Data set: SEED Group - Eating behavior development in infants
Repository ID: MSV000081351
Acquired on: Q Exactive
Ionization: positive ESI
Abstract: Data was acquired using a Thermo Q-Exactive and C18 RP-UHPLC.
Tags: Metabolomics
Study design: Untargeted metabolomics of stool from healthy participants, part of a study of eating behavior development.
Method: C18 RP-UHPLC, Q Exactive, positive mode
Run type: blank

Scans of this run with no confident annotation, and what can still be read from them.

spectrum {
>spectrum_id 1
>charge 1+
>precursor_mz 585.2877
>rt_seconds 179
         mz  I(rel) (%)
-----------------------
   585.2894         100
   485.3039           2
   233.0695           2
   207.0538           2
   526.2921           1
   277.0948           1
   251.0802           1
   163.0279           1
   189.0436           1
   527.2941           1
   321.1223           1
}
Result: Composition C24H50KO13+; not identified further. This ion alone may not settle the call.

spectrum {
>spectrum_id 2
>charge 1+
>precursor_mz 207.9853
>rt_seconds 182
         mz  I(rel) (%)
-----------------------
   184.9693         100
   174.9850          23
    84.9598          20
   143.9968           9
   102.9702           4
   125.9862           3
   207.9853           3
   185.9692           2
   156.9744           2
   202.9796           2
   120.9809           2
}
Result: Reads as inorganic or metal-containing ion.

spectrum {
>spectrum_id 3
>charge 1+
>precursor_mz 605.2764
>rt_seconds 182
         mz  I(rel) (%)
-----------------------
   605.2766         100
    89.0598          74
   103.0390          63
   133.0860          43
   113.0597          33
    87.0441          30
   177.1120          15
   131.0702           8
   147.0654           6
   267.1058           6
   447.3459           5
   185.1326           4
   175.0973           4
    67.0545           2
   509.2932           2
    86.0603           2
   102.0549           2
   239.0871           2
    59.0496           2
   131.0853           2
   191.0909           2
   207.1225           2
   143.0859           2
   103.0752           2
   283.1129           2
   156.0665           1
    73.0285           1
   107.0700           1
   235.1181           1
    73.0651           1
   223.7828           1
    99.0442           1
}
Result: By mass alone: 147.0654 C6H11O4+, 131.0702 C6H11O3+, 113.0597 C6H9O2+, 103.0390 C4H7O3+, 89.0598 C4H9O2+, 87.0441 C4H7O2+.

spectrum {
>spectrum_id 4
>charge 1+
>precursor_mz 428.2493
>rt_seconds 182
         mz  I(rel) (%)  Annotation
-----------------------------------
    87.0442         100   C4H7O2+
    89.0598          66   C4H9O2+
   103.0390          59   C4H7O3+
   133.0860          42
   115.0754          26  C6H11O2+
   131.0703          15  C6H11O3+
   428.2486          12 precursor
   175.0966          10  C8H15O4+
   177.1118           8
    73.0288           8   C3H5O2+
   147.0651           8  C6H11O4+
   103.0754           7  C5H11O2+
   145.0496           7   C6H9O4+
   364.9109           7
    59.0496           6    C3H7O+
    88.0474           6
   346.9004           6
   143.0340           5   C6H7O4+
   191.0914           5  C8H15O5+
   235.1179           4
   217.1073           4
    90.0631           3
   101.0598           3
    71.0494           3
   207.1229           3
   163.0968           3
   318.9041           2
   107.0707           2
   219.1232           2
   411.2237           1
    79.0544           1
   107.0857           1
   383.2276           1
   193.0652           1
   134.0893           1
   206.9958           1
}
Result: C18H38NO10+; most likely C18H34O10 as [M+NH4]+. No structure assigned.
Ranked candidates for C18H34O10 [M+NH4]+: O=C1COCCOCCOCCOCCOCCOCCOCCOCCO1 (in silico): 19% | something else: 81%

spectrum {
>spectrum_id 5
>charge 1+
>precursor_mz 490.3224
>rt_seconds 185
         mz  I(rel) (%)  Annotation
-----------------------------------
    89.0598         100   C4H9O2+
   103.0754          91  C5H11O2+
    59.0496          74    C3H7O+
   133.0860          60
   147.1017          32  C7H15O3+
    87.0442          18   C4H7O2+
   177.1122          17
   473.2963           7 C21H45O11+ (NH3 lost)
   430.8512           6
   131.0704           6  C6H11O3+
    73.0287           5   C3H5O2+
   447.3471           5
   271.1358           5
    73.0651           4
   117.0910           4
    90.0631           3
   175.0973           3
   221.1382           3
   448.8633           2
   107.0855           2
   104.0787           2
   107.0704           2
   349.1836           2
   233.0695           2
   431.8514           2
    79.0545           2
   134.0892           2
    88.0476           2
   393.2101           2
   153.0312           2
   305.1569           2
}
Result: Likely COCCOCCOCCOCCOCCOCCOCCOCCOCCOCCO (C21H44O11, [M+NH4]+). Class: Organooxygen compounds.
Ranked candidates for C21H44O11 [M+NH4]+: COCCOCCOCCOCCOCCOCCOCCOCCOCCOCCO: 73% | something else: 27%

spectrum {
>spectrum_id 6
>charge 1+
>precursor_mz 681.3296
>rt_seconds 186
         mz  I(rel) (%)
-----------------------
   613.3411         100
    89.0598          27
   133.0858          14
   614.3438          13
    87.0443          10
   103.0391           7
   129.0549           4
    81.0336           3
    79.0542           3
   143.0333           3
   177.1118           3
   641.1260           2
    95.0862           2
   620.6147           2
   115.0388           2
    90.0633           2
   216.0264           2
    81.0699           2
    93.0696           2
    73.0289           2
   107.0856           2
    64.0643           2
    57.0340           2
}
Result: Tentative formulas, best first: C35H53O11S+ 0.52. If right, neutral C35H52O11S, [M+H]+. Under C35H53O11S+: peaks explained: 129.0549 C6H9O3+, 103.0391 C4H7O3+, 89.0598 C4H9O2+, 87.0443 C4H7O2+.

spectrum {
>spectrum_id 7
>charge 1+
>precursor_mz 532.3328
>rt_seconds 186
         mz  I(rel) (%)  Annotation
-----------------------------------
    89.0598         100   C4H9O2+
   133.0859          63
    73.0287          60   C3H5O2+
    87.0441          31   C4H7O2+
   103.0390          26   C4H7O3+
   177.1123          25
   115.0757           8  C6H11O2+
   131.0704           8  C6H11O3+
   205.1074           7  C9H17O5+
   509.1902           6
   101.0598           6   C5H9O2+
   532.3329           5 precursor
   117.0550           5   C5H9O3+
   459.2794           5 C20H43O11+ (C3H7NO lost)
   175.0963           5  C8H15O4+
   447.3489           5
   492.4050           5
   147.0656           5  C6H11O4+
   145.0856           4  C7H13O3+
   509.6895           3
   107.0855           3
   465.2289           3
   413.0392           2
   103.0757           2
    99.0442           2
   105.0697           2
   221.1380           2
   117.0912           2
   411.2204           2
   107.0704           2
   283.1759           2
    59.0497           2
   277.0982           2
    79.0545           2
   129.0546           2
   493.4079           1
}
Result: Tentative composition C23H50NO12+.
Ranked candidates for C23H46O12 [M+NH4]+: CCOC(=O)CCOCCOCCOCCOCCOCCOCCOCCOCCOCCO: 18% | OCCOCCOCCOCCOCCOCCOCCOCCOCCOCCOCC1CO1: 17% | O=CCCOCCOCCOCCOCCOCCOCCOCCOCCOCCOCCO (in silico): 4% | something else: 61%

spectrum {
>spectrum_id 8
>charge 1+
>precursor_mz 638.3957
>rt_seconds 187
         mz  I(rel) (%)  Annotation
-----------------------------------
    89.0597         100   C4H9O2+
    87.0441          93   C4H7O2+
   133.0859          61
   131.0703          23  C6H11O3+
   177.1121          16
   175.0965          15  C8H15O4+
   103.0753          10  C5H11O2+
    59.0496           9    C3H7O+
   103.0390           4   C4H7O3+
   113.0596           4   C6H9O2+
   447.3472           4
   219.1230           4
   163.0965           3
   121.0859           3
    73.0650           3
   147.1016           3
   107.0703           2
   221.1385           2
   207.1225           2
   117.0909           2
    73.0287           2
    90.0629           2
   134.0891           2
    88.0474           2
    77.0599           1
   283.1741           1
    95.0491           1
   448.3507           1
    69.0337           1
   157.0862           1
   415.2558           1
   327.2016           1
}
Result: C27H60NO15+; most likely C27H56O15 as [M+NH4]+. No structure assigned.

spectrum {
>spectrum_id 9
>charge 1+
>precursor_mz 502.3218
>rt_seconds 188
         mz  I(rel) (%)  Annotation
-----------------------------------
    89.0598         100   C4H9O2+
    87.0442          90   C4H7O2+
   133.0860          51
   177.1122          11
    71.0495           7    C4H7O+
   348.1608           6
   131.0704           5  C6H11O3+
   115.0754           5  C6H11O2+
   447.3475           4
   502.3217           4 precursor
    73.0287           4
    73.0650           3
   219.1237           2
    88.0475           2
    90.0631           2
   457.2659           2
   107.0703           2
   175.0969           2
   134.0894           2
   348.6628           2
   125.0001           1
   492.4061           1
   103.0390           1
   113.0597           1
   159.0656           1
    97.0652           1
   221.1378           1
}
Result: Composition C22H48NO11+; not identified further. Class: Organooxygen compounds.
Ranked candidates: NCCOCCOCCOCCOCCOCCOCCOCCOCCOCCOCCO as [M+H]+: 24% | C=COCCOCCOCCOCCOCCOCCOCCOCCOCCOCCO as [M+NH4]+: 16% | CC(C)(C)OC(=O)COCCOCCOCCOCCOCCOCCOCCOCCO as [M+NH4]+: 4% | CCOCCOCCOCCOCCOCCOCCOCCOCCOCCOC(C)=O as [M+NH4]+: 4% | CCOCCOCCOCCOCCOCCOCCOCCOCCOCCC(=O)OC as [M+NH4]+: 3% | something else: 49%

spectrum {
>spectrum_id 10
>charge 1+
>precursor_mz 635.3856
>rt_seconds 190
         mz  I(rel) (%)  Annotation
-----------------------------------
    89.0598         100   C4H9O2+
   133.0860          50
    87.0442          15   C4H7O2+
   177.1122          10
   131.0703           4  C6H11O3+
    73.0651           2
   175.0967           2
   447.3478           2
    90.0631           2
   117.0910           1
   134.0892           1
   221.1383           1
   107.0702           1
}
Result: Likely HO-PEG14-OH, OCCOCCOCCOCCOCCOCCOCCOCCOCCOCCOCCOCCOCCOCCO (C28H58O15, [M+H]+). Class: Organooxygen compounds.
Ranked candidates for C28H58O15 [M+H]+: HO-PEG14-OH, OCCOCCOCCOCCOCCOCCOCCOCCOCCOCCOCCOCCOCCOCCO: 83% | something else: 17%

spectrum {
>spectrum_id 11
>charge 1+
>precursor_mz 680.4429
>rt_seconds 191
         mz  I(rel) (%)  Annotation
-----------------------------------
    89.0598         100   C4H9O2+
   133.0860          61
   103.0390          23   C4H7O3+
    87.0442          18   C4H7O2+
   177.1124          15
   131.0703           6  C6H11O3+
   147.0652           4
   175.0965           3
   221.1391           2
   191.0915           2
   447.3488           2
    73.0651           2
   107.0702           2
   117.0911           2
   161.0448           2
    59.0495           2
    90.0631           1
   680.4453           1 precursor
   205.0710           1
   635.3837           1
   103.0753           1
   134.0893           1
    73.0287           1
   235.1183           1
}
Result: C30H66NO15+; most likely C30H62O15 as [M+NH4]+. No structure assigned. Class: Organooxygen compounds.
Ranked candidates for C30H62O15 [M+NH4]+: CCOCCOCCOCCOCCOCCOCCOCCOCCOCCOCCOCCOCCOCCOCCO: 43% | OCCOCCOCCOCCOCCOCCOCCCCOCCOCCOCCOCCOCCOCCOCCO: 17% | something else: 40%

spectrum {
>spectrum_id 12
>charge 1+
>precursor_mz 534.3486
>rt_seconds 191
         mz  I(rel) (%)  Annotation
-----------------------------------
    89.0597         100   C4H9O2+
   103.0754          73  C5H11O2+
   133.0859          62
    59.0496          53    C3H7O+
    87.0441          35   C4H7O2+
   147.1017          24  C7H15O3+
   177.1121          18
   131.0704          10  C6H11O3+
    73.0286           7   C3H5O2+
   175.0966           6  C8H15O4+
   103.0390           6   C4H7O3+
   447.3480           4
   349.1846           4
   393.2074           4
   481.2614           4
   117.0908           4
    73.0649           4
   502.2670           4
   305.1560           3
   437.2365           3
   517.3234           3
   107.0700           2
   221.1375           2
    90.0630           2
   494.2695           2
   109.0046           1
   134.0888           1
   525.2852           1
   219.1230           1
   104.0785           1
   347.1691           1
   391.1924           1
   233.0694           1
   153.0313           1
    79.0543           1
   135.0205           1
}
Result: Likely COCCOCCOCCOCCOCCOCCOCCOCCOCCOCCOCCO (C23H48O12, [M+NH4]+). Class: Organooxygen compounds.
Ranked candidates for C23H48O12 [M+NH4]+: COCCOCCOCCOCCOCCOCCOCCOCCOCCOCCOCCO: 72% | something else: 28%

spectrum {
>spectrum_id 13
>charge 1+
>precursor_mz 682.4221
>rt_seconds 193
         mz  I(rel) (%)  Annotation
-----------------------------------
    89.0598         100   C4H9O2+
    87.0442          67   C4H7O2+
   133.0860          59
   131.0704          20  C6H11O3+
   177.1123          15
   175.0965          13  C8H15O4+
    90.0630           9
   103.0754           8  C5H11O2+
    59.0496           7    C3H7O+
   134.0893           6
   447.3470           4
   103.0390           4   C4H7O3+
   121.0859           3
    91.0636           3
   219.1230           3
   107.0703           3
   207.1227           3
    88.0475           3
   113.0597           3
    73.0651           2
   221.1382           2
   135.0907           2
   117.0910           2
   147.1017           2
   163.0966           2
   178.1155           2
   283.1737           2
    73.0286           1
   327.2011           1
   415.2545           1
   371.2280           1
   448.3499           1
   209.1387           1
}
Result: C29H64NO16+; most likely C29H60O16 as [M+NH4]+. No structure assigned.

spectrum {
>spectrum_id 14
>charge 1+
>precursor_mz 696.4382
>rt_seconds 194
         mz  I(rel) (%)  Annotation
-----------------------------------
    89.0598         100   C4H9O2+
   133.0860          54
    87.0442          16   C4H7O2+
   177.1122          13
   131.0703           4  C6H11O3+
   175.0965           3
    73.0650           2
   221.1382           2
   117.0910           2
   134.0893           2
    90.0631           1
   447.3479           1
}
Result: Tentatively HO-PEG15-OH, OCCOCCOCCOCCOCCOCCOCCOCCOCCOCCOCCOCCOCCOCCOCCO (C30H62O16, [M+NH4]+). Class: Organooxygen compounds.
Ranked candidates for C30H62O16 [M+NH4]+: HO-PEG15-OH, OCCOCCOCCOCCOCCOCCOCCOCCOCCOCCOCCOCCOCCOCCOCCO: 67% | something else: 33%

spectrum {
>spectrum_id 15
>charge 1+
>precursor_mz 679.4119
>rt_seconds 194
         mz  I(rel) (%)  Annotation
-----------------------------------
    89.0598         100   C4H9O2+
   133.0860          51
    87.0442          18   C4H7O2+
   177.1122          10
   131.0703           4  C6H11O3+
   447.3475           3
    73.0650           2
   175.0964           2
   107.0704           2
    90.0631           2
   117.0910           2
   134.0893           2
   103.0390           1
}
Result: Likely HO-PEG15-OH, OCCOCCOCCOCCOCCOCCOCCOCCOCCOCCOCCOCCOCCOCCOCCO (C30H62O16, [M+H]+). Class: Organooxygen compounds.
Ranked candidates for C30H62O16 [M+H]+: HO-PEG15-OH, OCCOCCOCCOCCOCCOCCOCCOCCOCCOCCOCCOCCOCCOCCOCCO: 86% | something else: 14%

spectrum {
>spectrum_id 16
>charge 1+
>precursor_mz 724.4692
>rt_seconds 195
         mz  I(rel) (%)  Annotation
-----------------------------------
    89.0598         100   C4H9O2+
   133.0860          64
   103.0390          41   C4H7O3+
    87.0441          24   C4H7O2+
   177.1122          14
   131.0703           6  C6H11O3+
   147.0651           6  C6H11O4+
   447.3456           4
   175.0964           4
   161.0444           3
   191.0912           3
   107.0702           3
    73.0652           2
   117.0909           2
    59.0496           2
   205.0705           2
   134.0894           2
   221.1395           2
    73.0287           2
   103.0755           1
    90.0631           1
   163.0968           1
   448.3518           1
    99.0439           1
   249.0969           1
   113.0598           1
   235.1180           1
   121.0861           1
}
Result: Tentative composition C32H70NO16+. Class: Organooxygen compounds.
